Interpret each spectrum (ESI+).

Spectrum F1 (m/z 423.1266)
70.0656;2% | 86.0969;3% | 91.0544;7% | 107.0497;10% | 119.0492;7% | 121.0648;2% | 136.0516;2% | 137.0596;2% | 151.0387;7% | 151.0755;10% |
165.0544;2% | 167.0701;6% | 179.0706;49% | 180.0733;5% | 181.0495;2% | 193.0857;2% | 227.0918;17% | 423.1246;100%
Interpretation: Small ions: 119.0492 C8H7O+, 107.0497 C7H7O+, 91.0544 C7H7+, 86.0969 C5H12N+. No confident formula. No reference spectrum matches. Observed at 522 s.

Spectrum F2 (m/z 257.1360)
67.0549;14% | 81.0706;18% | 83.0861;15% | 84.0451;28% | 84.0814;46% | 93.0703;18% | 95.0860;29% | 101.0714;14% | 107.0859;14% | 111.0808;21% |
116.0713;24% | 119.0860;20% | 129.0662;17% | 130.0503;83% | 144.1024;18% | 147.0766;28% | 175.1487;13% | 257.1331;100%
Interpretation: Small ions: 119.0860 C9H11+, 107.0859 C8H11+, 101.0714 C4H9N2O+, 95.0860 C7H11+, 93.0703 C7H9+, 84.0814 C5H10N+, 84.0451 C4H6NO+, 83.0861 C6H11+, 81.0706 C6H9+, 67.0549 C5H7+. Possible markers: 84.0814 (lysine or pipecolate immonium), 84.0451 (glutamate or glutamine fragment). No confident formula. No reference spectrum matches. Observed at 521 s.

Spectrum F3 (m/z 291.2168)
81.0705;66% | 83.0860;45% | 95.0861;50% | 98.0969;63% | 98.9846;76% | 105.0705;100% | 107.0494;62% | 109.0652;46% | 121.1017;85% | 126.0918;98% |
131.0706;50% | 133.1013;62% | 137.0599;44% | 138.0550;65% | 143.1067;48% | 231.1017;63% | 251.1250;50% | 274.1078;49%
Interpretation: Small ions: 131.0706 C6H11O3+, 126.0918 C7H12NO+, 98.0969 C6H12N+, 83.0860 C6H11+, 81.0705 C6H9+. No confident formula. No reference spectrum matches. Observed at 521 s.

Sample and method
Source: Cyrtopodium glutiniferum
Acquired on: Q Exactive Plus
Study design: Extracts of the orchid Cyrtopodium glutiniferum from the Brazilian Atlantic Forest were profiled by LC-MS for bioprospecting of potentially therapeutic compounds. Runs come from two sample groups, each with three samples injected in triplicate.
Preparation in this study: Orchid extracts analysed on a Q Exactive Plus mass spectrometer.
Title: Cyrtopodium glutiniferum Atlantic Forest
